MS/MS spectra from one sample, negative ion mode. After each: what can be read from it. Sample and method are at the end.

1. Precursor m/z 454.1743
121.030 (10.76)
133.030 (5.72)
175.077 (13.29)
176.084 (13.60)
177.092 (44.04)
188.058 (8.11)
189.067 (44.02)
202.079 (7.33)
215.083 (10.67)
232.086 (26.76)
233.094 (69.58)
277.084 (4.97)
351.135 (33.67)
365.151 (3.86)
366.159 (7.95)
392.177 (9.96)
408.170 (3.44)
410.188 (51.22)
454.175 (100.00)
Reads as metal adduct ion. (p = 0.53).

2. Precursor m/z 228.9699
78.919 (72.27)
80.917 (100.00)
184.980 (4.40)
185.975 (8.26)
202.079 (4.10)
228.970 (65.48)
The ion is C8H7BrNO2-. What was isolated is the M+1 isotope of that ion.

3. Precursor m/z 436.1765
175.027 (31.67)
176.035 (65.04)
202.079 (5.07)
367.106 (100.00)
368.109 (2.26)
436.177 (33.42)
Likely formula C25H27NO6 ([M-H]-, ion C25H26NO6-). (p = 0.83).

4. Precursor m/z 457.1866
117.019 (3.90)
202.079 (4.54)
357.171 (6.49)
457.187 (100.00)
The ion is C25H29O8-. This scan alone may not settle the call. (p = 0.96).

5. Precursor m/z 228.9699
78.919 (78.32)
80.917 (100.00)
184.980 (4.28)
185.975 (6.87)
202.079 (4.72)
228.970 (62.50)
The ion is C8H7BrNO2-. What was isolated is the M+1 isotope of that ion.

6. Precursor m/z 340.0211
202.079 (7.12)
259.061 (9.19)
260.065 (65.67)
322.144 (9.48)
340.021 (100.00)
Mass differences fit SO3 to 260.065. The ion is C14H11O8S-. What was isolated is the M+1 isotope of that ion.

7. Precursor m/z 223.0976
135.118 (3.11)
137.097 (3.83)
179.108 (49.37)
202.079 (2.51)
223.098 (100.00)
Mass differences fit CO2 to 179.108. Peaks explained: 179.108 C11H15O2-, 137.097 C9H13O-, 135.118 C10H15-. [M-H]- of C12H16O4, probably Olivetolcarboxylic acid, CCCCCc1cc(O)cc(O)c1C(=O)O. (p = 0.80).
Structure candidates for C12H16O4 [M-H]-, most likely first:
Olivetolcarboxylic acid, CCCCCc1cc(O)cc(O)c1C(=O)O, p=80%
other, p=20%

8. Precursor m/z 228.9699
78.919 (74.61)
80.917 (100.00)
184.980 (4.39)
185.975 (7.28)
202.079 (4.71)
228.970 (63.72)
The ion is C8H7BrNO2-. What was isolated is the M+1 isotope of that ion.

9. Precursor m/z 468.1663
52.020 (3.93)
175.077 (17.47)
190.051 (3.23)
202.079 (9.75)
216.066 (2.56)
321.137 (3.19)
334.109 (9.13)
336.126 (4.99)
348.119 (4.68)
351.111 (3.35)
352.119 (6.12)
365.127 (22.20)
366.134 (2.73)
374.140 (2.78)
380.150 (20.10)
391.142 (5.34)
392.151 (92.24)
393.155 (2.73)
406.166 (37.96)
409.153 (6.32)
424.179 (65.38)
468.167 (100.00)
Fragment formulas: 406.166 C24H24NO5-, 392.151 C23H22NO5-, 380.150 C22H22NO5-, 352.119 C20H18NO5-, 334.109 C20H16NO4-, 175.077 C11H11O2-. Likely formula C25H27NO8 ([M-H]-, ion C25H26NO8-). (p = 0.86).

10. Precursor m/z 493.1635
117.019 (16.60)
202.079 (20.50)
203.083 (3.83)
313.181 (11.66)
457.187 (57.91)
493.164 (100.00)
Mass differences fit HCl to 457.187. Assigned ions: 457.187 C25H29O8-, 313.181 C20H25O3-, 117.019 C4H5O4-. Ion formula probably C25H30ClO8-. (p = 0.65).
Structure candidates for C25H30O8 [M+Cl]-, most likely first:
CC12C=CC(=O)C=C1CCC1C2C(=O)CC2(C)C1CCC2(O)C(=O)COC(=O)CCC(=O)O, p=15%
other, p=85%

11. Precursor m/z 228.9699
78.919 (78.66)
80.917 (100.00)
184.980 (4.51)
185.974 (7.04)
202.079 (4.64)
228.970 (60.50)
The ion is C8H7BrNO2-. What was isolated is the M+1 isotope of that ion.

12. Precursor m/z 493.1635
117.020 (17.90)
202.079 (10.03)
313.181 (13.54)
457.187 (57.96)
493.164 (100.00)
Mass differences fit HCl to 457.187. Peaks explained: 457.187 C25H29O8-, 117.020 C4H5O4-. Ion formula probably C25H30ClO8-. (p = 0.65).
Structure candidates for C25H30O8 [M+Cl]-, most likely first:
CC12C=CC(=O)C=C1CCC1C2C(=O)CC2(C)C1CCC2(O)C(=O)COC(=O)CCC(=O)O, p=15%
other, p=85%

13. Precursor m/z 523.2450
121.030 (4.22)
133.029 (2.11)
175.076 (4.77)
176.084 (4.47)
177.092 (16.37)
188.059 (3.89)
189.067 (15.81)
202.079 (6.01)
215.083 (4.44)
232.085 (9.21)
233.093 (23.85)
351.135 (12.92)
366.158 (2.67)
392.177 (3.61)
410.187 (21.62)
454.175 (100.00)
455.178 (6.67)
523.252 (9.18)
Fragment formulas: 233.093 C12H13N2O3-, 189.067 C10H9N2O2-, 177.092 C11H13O2-. Ion formula probably C29H35N2O7-. (p = 0.64).

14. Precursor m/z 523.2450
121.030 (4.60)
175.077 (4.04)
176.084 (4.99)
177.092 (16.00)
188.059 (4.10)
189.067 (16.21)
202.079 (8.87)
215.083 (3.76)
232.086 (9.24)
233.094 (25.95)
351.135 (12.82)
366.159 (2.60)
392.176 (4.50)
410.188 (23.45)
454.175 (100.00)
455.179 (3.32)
Fragments: 351.135 C20H19N2O4-, 233.094 C12H13N2O3-, 189.067 C10H9N2O2-, 177.092 C11H13O2-, 175.077 C11H11O2-, 121.030 C7H5O2-. Ion formula probably C29H35N2O7-. (p = 0.64).

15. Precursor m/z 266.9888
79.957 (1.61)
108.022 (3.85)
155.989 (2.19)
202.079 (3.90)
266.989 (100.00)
Likely formula C12H9ClO3S ([M-H]-, ion C12H8ClO3S-). (p = 0.99).
Structure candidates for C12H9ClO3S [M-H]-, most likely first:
4-(4-chlorophenyl)sulfonylphenol, O=S(=O)(c1ccc(O)cc1)c1ccc(Cl)cc1, p=16%
2-(4-chlorophenyl)sulfonylphenol, O=S(=O)(c1ccc(Cl)cc1)c1ccccc1O (in silico), p=4%
other, p=80%

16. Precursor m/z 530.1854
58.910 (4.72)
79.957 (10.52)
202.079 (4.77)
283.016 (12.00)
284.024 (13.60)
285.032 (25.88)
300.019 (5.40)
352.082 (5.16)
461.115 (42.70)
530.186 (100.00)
Formula candidates: C27H32NO8S-, score 0.81. Top candidate: [M-H]- of C27H33NO8S. Assuming C27H32NO8S-: peaks explained: 352.082 C19H14NO6-, 300.019 C11H10NO7S-, 284.024 C11H10NO6S-. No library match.

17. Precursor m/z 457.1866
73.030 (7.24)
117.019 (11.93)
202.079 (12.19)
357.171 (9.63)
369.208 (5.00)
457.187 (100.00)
The ion is C25H29O8-. This scan alone may not settle the call. (p = 0.96).

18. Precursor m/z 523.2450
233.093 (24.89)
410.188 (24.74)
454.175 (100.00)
Ion formula probably C29H35N2O7-. (p = 0.69).

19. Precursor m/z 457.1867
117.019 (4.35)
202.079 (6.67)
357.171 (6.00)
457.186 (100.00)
The ion is C25H29O8-. This scan alone may not settle the call. (p = 0.96).

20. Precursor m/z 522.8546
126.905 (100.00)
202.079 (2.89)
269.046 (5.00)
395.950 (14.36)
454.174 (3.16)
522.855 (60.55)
Reads as inorganic or metal-containing ion. (p = 0.80).

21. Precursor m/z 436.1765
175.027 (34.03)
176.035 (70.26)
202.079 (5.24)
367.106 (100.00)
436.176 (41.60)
Likely formula C25H27NO6 ([M-H]-, ion C25H26NO6-). (p = 0.83).

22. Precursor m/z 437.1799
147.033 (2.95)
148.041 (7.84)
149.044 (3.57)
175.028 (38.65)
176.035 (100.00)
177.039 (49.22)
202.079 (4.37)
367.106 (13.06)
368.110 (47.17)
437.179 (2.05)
Likely formula C25H27NO6 ([M-H]-, ion C25H26NO6-). What was isolated is the M+1 isotope of that ion. (p = 0.90).
